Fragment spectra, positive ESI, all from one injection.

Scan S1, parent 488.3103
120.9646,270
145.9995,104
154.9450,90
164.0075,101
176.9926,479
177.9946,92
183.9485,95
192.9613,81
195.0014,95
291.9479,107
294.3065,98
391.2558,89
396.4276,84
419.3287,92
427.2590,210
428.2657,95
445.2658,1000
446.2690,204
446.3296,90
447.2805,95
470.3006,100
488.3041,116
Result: Peaks explained: 427.2590 C21H41NaO5P+, 176.9926 C3H7NaO5P+. Composition C23H48NNaO6P+; not identified further. RT 456 s.

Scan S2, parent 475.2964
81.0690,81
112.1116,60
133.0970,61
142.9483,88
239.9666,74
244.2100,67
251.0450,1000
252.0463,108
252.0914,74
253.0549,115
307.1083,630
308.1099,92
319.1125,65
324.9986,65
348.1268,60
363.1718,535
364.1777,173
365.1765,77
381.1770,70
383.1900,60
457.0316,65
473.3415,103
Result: Tentative composition C28H44O4P+. RT 520 s.

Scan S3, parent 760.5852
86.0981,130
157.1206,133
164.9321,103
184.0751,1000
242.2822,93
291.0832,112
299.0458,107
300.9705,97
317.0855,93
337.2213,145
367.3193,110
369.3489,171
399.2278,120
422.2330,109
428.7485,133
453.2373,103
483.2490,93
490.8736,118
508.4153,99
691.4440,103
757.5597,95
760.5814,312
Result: Fragments: 399.2278 C21H36O5P+, 367.3193 C23H43O3+, 184.0751 C12H10NO+. Probably PC 34:1, C42H82NO8P, as [M+H]+. RT 525 s.

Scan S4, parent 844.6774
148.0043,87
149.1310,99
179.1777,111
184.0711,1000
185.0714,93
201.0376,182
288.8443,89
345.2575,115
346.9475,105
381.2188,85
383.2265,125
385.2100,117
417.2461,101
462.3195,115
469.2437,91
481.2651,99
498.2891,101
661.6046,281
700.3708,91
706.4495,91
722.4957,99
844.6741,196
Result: Tentative composition C48H95NO8P+. RT 552 s.

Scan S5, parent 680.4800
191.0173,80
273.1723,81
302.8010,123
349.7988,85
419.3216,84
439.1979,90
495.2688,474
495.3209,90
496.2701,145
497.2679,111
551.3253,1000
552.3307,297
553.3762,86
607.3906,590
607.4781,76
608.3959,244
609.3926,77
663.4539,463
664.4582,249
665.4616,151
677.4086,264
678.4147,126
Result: Precursor loses NH3 to 663.4539. Tentative composition C42H67NO4P+. This scan alone may not settle the call. RT 582 s.

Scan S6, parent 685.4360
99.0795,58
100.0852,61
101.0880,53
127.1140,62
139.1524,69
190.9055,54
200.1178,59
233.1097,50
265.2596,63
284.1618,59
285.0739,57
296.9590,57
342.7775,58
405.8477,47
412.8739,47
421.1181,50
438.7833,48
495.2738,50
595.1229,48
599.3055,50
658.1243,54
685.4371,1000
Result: Composition C42H63NaO4P+; not identified further. Another ion of the same compound would help confirm this. RT 610 s.

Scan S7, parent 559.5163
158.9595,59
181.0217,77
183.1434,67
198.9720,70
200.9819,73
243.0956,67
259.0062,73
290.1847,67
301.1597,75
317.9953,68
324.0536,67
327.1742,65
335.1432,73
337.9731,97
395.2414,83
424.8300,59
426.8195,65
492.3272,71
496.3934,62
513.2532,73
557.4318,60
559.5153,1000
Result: Tentative composition C34H68N2NaO2+. Another ion of the same compound would help confirm this. RT 638 s.

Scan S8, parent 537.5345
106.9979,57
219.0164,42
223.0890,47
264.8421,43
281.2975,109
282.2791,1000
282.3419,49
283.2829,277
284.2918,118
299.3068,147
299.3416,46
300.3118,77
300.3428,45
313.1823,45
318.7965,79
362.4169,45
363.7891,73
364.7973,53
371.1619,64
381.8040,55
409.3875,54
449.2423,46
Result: Peaks explained: 299.3416 C19H43N2+, 299.3068 C18H39N2O+, 282.2791 C18H36NO+. Ion C34H69N2O2+, likely [M+H]+ of C34H68N2O2; structure open. Class: Fatty Acyls. RT 640 s.
Possible structures for C34H68N2O2 [M+H]+ (probability): N-[2-(hexadecanoylamino)ethyl]hexadecanamide, CCCCCCCCCCCCCCCC(=O)NCCNC(=O)CCCCCCCCCCCCCCC 0.20; 2-hexyl-N-[2-(2-hexyldecanoylamino)ethyl]decanamide, CCCCCCCCC(CCCCCC)C(=O)NCCNC(=O)C(CCCCCC)CCCCCCCC 0.04; none of these 0.76

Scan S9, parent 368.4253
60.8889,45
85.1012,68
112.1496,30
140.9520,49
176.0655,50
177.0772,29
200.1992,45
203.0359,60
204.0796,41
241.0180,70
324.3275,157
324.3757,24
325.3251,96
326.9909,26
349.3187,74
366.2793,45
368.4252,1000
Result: Tentative composition C25H54N+. This scan alone may not settle the call. RT 693 s.

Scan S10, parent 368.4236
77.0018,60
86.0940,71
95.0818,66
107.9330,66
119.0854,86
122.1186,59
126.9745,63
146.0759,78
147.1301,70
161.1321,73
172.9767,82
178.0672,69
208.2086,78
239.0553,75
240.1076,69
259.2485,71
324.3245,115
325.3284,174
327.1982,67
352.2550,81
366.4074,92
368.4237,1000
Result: By mass alone: 161.1321 C12H17+, 119.0854 C9H11+. No confident formula. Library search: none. RT 723 s.

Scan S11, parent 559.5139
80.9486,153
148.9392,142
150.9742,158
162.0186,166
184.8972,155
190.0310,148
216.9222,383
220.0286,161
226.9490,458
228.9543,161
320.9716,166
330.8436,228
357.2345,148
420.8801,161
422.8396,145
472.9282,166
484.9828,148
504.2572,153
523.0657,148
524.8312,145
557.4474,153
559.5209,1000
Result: Likely inorganic or metal-containing ion. RT 724 s.

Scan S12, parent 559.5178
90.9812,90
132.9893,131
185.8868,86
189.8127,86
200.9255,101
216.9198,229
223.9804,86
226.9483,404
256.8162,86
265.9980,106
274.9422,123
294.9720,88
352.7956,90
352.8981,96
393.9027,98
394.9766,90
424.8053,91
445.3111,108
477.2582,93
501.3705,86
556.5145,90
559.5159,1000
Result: Likely inorganic or metal-containing ion. RT 736 s.

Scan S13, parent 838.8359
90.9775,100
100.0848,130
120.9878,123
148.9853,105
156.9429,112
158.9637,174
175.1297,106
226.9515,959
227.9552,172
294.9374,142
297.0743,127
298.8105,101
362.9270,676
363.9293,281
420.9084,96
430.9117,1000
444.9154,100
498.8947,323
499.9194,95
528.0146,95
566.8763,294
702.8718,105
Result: Likely salt cluster ion: C12H8O20F6Na11+. This scan alone may not settle the call. RT 793 s.

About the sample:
Organism: Mus musculus
Acquired on: maXis
Study design: Untargeted metabolomics of duodenum tissue from germ-free and specific-pathogen-free mice to see how the gut microbiota shapes the small-intestine metabolome, including bile acids. Several animals per group, with QC mixes and blanks.
Preparation in this study: Frozen duodenum extracted with methanol-water (7:3); reverse-phase C18 LC-MS on a Bruker maXis impact HD, electrospray positive mode.
Sample: genotype: specific pathogen free; method: C18 reverse phase, ESI positive, maXis impact HD; material: duodenum tissue; extract: methanol-water (7:3)
Data set: GF vs. SPF Mouse Duodenum
